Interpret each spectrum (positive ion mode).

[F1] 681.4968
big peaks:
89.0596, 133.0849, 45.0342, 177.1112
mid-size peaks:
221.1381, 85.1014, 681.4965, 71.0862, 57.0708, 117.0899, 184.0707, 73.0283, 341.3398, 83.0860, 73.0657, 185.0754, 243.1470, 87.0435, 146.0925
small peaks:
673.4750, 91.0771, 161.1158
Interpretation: Fragments with one fitting formula: 89.0596 C4H9O2+, 87.0435 C4H7O2+, 85.1014 C6H13+, 83.0860 C6H11+, 73.0657 C4H9O+, 73.0283 C3H5O2+, 71.0862 C5H11+, 57.0708 C4H9+, 45.0342 C2H5O+.

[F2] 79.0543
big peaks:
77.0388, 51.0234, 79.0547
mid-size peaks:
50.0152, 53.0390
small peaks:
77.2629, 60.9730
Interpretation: Tentative composition C6H7+.

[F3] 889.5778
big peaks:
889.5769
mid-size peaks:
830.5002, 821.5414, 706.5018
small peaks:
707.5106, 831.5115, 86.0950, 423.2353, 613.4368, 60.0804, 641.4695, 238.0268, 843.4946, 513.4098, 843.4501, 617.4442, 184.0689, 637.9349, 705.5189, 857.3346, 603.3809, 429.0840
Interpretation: Precursor loses C3H9N to 830.5002. Fragments with one fitting formula: 60.0804 C3H10N+.

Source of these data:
Organism: Homo sapiens
Acquired on: 6545 Q-TOF LC/MS
Study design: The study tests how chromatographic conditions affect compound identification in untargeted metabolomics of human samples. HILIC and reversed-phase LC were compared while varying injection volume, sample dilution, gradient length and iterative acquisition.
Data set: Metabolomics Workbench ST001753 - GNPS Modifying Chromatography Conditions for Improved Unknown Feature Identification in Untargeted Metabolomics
